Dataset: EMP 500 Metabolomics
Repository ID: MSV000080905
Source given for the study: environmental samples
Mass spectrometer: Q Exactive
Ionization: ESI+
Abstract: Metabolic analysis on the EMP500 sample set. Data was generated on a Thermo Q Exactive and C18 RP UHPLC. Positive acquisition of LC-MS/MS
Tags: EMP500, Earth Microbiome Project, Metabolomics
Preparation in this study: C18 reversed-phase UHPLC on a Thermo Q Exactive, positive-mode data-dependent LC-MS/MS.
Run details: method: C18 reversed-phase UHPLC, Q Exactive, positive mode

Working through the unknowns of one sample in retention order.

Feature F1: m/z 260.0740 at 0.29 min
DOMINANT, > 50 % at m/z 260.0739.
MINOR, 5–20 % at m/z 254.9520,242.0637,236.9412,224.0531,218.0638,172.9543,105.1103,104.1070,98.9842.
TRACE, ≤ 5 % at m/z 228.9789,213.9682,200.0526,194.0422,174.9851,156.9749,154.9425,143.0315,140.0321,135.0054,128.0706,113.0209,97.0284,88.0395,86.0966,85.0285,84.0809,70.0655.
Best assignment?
Ion formula probably C8H15NNaO7+.
Peak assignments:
  70.0655 C4H8N+
  84.0809 C5H10N+
  85.0285 C4H5O2+
  86.0966 C5H12N+
  88.0395 C3H6NO2+
  97.0284 C5H5O2+
  104.1070 C5H14NO+
  113.0209 C3H6NaO3+
  128.0706 C6H10NO2+
  140.0321 C4H7NNaO3+
  143.0315 C4H8NaO4+
  156.9749 C3H2NaO6+
  174.9851 C3H4NaO7+
  200.0526 C6H11NNaO5+
  218.0638 C6H13NNaO6+
  242.0637 C8H13NNaO6+
  260.0739 C8H15NNaO7+ (precursor)
Possible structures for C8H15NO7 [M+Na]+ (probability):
  N-acetyl-glucosaminic acid, CC(=O)NC(C(=O)O)C(O)C(O)C(O)CO 0.10
  Fructosyl-glycine, O=C(O)CNCC(=O)C(O)C(O)C(O)CO 0.05
  other 0.85

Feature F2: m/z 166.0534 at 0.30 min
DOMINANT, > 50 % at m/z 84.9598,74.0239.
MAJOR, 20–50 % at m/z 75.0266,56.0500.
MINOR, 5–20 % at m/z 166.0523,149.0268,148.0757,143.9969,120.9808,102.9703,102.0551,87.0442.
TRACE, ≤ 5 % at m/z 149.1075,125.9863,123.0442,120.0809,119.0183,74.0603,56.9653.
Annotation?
[M+H]+ of C5H11NO3S, probably Methionine sulfoxide, C[S+]([O-])CCC(N)C(=O)O.
Peak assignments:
  56.0500 C3H6N+
  74.0239 C2H4NO2+
  87.0442 C4H7O2+
  102.0551 C4H8NO2+ (*CCC(N)C(=O)O)
  149.0268 C5H9O3S+
  166.0523 C5H12NO3S+ (precursor)
Possible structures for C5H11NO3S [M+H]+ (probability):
  Methionine sulfoxide, C[S+]([O-])CCC(N)C(=O)O 0.80
  other 0.20

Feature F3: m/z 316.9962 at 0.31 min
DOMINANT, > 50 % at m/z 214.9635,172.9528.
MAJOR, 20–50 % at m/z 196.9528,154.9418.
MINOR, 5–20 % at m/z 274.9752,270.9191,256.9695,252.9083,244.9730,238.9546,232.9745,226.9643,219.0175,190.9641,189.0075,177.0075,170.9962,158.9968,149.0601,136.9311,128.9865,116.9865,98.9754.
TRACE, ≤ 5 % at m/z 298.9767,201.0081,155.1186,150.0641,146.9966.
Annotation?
Reads as inorganic or metal-containing ion.

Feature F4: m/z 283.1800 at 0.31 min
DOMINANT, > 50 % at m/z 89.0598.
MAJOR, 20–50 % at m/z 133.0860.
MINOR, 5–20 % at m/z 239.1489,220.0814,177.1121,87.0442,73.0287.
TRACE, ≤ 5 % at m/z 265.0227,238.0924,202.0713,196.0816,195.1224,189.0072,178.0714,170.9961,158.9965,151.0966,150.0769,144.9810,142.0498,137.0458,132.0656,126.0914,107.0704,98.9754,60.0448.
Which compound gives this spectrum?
By mass alone: 89.0598 C4H9O2+, 73.0287 C3H5O2+.

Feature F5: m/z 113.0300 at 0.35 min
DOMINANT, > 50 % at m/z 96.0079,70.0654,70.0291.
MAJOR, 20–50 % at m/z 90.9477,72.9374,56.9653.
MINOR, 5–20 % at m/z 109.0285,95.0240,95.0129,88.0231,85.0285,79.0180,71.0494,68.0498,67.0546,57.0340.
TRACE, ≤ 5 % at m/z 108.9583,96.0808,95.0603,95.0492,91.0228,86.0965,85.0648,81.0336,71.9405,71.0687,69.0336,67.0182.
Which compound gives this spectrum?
By mass alone: 68.0498 C4H6N+, 67.0546 C5H7+.

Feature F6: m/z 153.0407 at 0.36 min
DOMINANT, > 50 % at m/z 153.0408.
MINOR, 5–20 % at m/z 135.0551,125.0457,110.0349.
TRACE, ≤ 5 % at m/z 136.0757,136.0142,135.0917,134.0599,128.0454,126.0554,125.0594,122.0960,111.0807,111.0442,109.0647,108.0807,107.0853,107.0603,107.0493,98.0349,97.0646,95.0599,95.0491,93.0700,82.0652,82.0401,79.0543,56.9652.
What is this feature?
Ion C5H5N4O2+, likely [M+H]+ of C5H4N4O2; structure open.

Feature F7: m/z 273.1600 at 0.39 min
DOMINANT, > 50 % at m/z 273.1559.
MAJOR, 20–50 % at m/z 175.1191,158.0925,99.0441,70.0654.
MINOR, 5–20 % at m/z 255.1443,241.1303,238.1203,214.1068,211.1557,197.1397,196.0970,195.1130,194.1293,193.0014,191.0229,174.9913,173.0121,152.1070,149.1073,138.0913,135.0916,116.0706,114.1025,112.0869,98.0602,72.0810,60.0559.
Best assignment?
Mass differences fit C6H6 to 195.1130. By mass alone: 149.1073 C9H13N2+, 135.0916 C8H11N2+, 116.0706 C5H10NO2+, 72.0810 C4H10N+, 70.0654 C4H8N+.

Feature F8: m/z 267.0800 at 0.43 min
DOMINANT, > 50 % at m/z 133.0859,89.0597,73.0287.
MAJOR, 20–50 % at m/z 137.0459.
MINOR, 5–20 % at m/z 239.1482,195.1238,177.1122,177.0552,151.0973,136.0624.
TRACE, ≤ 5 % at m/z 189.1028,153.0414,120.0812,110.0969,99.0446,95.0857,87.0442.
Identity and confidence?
Tentative formulas, best first: C12H15N2O3S+ 0.62. The first would be C12H14N2O3S as [M+H]+. Under C12H15N2O3S+: peaks explained: 177.0552 C10H9O3+, 99.0446 C5H7O2+, 73.0287 C3H5O2+.

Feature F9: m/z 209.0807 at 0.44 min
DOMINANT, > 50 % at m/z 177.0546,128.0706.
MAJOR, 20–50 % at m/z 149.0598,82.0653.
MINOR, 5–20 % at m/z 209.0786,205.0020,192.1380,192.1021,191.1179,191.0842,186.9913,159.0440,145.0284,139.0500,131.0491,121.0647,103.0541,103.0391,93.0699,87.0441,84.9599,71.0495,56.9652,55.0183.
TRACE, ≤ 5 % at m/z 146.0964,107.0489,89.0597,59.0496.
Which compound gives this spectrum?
Ion C11H13O4+, likely [M+H]+ of C11H12O4; structure open.
Peak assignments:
  55.0183 C3H3O+
  59.0496 C3H7O+
  71.0495 C4H7O+
  87.0441 C4H7O2+
  89.0597 C4H9O2+
  93.0699 C7H9+
  103.0391 C4H7O3+
  103.0541 C8H7+
  107.0489 C7H7O+
  121.0647 C8H9O+
  131.0491 C9H7O+
  145.0284 C9H5O2+
  149.0598 C9H9O2+
  159.0440 C10H7O2+
  177.0546 C10H9O3+
  209.0786 C11H13O4+ (precursor)

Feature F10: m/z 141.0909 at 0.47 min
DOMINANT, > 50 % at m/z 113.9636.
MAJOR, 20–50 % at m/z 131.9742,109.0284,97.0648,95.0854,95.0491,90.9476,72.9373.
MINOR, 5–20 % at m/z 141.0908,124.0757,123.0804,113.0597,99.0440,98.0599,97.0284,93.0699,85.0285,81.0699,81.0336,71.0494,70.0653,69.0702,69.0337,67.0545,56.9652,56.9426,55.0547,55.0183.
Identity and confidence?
Composition C8H13O2+; not identified further. Much of the strong signal is not assigned to this ion.

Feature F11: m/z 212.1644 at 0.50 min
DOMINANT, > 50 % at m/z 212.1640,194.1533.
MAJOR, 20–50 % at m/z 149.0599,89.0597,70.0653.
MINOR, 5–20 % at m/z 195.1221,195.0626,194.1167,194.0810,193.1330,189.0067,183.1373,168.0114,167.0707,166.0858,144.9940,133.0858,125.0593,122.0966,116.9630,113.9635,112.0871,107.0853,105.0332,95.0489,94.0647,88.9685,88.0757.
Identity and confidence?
Ion C12H22NO2+, likely [M+H]+ of C12H21NO2; structure open.

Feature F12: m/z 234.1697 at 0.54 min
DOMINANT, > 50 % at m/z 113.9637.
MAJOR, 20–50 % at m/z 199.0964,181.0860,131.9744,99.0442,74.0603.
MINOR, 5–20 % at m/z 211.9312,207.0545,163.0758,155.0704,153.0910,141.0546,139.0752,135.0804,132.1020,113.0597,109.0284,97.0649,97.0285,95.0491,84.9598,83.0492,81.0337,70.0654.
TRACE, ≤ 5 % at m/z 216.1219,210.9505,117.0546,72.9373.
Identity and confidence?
Composition C11H24NO4+; not identified further. A better scan would help confirm this. Much of the strong signal is not assigned to this ion.

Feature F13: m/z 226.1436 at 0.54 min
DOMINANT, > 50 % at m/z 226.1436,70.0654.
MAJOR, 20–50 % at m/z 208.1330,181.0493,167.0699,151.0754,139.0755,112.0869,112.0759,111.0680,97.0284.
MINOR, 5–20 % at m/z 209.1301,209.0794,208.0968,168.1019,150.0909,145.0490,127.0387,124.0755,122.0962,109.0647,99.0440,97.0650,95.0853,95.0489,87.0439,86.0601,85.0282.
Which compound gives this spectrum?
Mass differences fit H2O to 208.1330, C3H9N to 167.0699. By mass alone: 122.0962 C8H12N+, 112.0759 C6H10NO+, 97.0650 C6H9O+, 95.0853 C7H11+, 87.0439 C4H7O2+, 86.0601 C4H8NO+, 85.0282 C4H5O2+, 70.0654 C4H8N+.

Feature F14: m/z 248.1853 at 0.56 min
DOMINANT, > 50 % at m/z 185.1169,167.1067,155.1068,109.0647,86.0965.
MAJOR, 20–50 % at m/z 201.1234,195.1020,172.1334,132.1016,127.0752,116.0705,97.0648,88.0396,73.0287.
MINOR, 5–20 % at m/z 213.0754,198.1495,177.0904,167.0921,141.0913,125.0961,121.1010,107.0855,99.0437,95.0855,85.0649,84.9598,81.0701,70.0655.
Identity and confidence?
Ion formula probably C12H26NO4+.
Peak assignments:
  73.0287 C3H5O2+
  81.0701 C6H9+
  85.0649 C5H9O+
  95.0855 C7H11+
  97.0648 C6H9O+
  99.0437 C5H7O2+
  107.0855 C8H11+
  109.0647 C7H9O+
  121.1010 C9H13+
  125.0961 C8H13O+
  127.0752 C7H11O2+
  155.1068 C9H15O2+
  167.1067 C10H15O2+
  172.1334 C9H18NO2+
  185.1169 C10H17O3+
  198.1495 C11H20NO2+

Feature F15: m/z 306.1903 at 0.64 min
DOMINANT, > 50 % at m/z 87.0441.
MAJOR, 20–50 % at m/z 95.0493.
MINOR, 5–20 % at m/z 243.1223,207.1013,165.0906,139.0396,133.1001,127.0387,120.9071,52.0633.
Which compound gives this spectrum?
Ion formula probably C14H28NO6+. A better scan would help confirm this.
Peak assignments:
  87.0441 C4H7O2+
  95.0493 C6H7O+
  127.0387 C6H7O3+
  139.0396 C7H7O3+
  165.0906 C10H13O2+
  207.1013 C12H15O3+
  243.1223 C12H19O5+

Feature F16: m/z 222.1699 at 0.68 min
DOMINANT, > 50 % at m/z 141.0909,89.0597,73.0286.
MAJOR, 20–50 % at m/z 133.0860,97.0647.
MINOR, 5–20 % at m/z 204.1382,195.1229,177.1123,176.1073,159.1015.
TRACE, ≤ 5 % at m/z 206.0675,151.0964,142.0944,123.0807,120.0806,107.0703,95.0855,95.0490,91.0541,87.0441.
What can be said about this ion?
Ion C10H24NO4+, likely [M+NH4]+ of C10H20O4; structure open.
Peak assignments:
  73.0286 C3H5O2+
  89.0597 C4H9O2+
  97.0647 C6H9O+
  107.0703 C4H11O3+
  123.0807 C8H11O+
  133.0860 C6H13O3+
  141.0909 C8H13O2+
  159.1015 C8H15O3+
  177.1123 C8H17O4+

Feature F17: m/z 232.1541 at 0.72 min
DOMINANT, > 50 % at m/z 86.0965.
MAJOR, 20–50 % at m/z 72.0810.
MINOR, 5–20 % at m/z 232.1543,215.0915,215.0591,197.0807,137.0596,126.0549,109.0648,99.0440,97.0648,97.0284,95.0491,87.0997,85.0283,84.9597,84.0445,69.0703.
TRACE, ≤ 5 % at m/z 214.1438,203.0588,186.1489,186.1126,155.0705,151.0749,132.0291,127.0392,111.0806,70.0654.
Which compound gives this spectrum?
Composition C11H22NO4+; not identified further. A better scan would help confirm this.
Peak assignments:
  69.0703 C5H9+
  72.0810 C4H10N+
  84.0445 C4H6NO+
  85.0283 C4H5O2+
  86.0965 C5H12N+
  95.0491 C6H7O+
  97.0284 C5H5O2+
  97.0648 C6H9O+
  99.0440 C5H7O2+
  109.0648 C7H9O+
  111.0806 C7H11O+
  126.0549 C6H8NO2+
  127.0392 C6H7O3+
  132.0291 C4H6NO4+
  137.0596 C8H9O2+
  151.0749 C9H11O2+
  155.0705 C8H11O3+
  186.1126 C9H16NO3+
  186.1489 C10H20NO2+
  214.1438 C11H20NO3+
  232.1543 C11H22NO4+ (precursor)

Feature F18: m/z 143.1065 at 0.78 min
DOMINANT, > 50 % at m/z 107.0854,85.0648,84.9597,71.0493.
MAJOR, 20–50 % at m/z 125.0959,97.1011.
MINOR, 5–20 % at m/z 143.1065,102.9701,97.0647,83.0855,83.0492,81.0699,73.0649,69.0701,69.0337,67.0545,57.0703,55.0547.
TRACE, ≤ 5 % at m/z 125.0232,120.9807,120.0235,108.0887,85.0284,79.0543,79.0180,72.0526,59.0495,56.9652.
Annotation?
Ion C8H15O2+, likely [M+H]+ of C8H14O2; structure open.
Peak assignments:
  55.0547 C4H7+
  57.0703 C4H9+
  67.0545 C5H7+
  69.0337 C4H5O+
  69.0701 C5H9+
  71.0493 C4H7O+
  73.0649 C4H9O+
  79.0543 C6H7+
  81.0699 C6H9+
  83.0492 C5H7O+
  83.0855 C6H11+
  85.0648 C5H9O+
  97.0647 C6H9O+
  97.1011 C7H13+
  107.0854 C8H11+
  125.0959 C8H13O+
  143.1065 C8H15O2+ (precursor)

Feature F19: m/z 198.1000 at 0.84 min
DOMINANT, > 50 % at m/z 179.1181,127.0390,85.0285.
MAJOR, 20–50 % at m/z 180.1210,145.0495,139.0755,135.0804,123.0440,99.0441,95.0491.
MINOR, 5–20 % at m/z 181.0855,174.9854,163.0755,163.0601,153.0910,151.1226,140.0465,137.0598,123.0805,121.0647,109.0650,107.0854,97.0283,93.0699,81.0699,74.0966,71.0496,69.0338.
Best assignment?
By mass alone: 107.0854 C8H11+, 93.0699 C7H9+, 81.0699 C6H9+, 74.0966 C4H12N+.
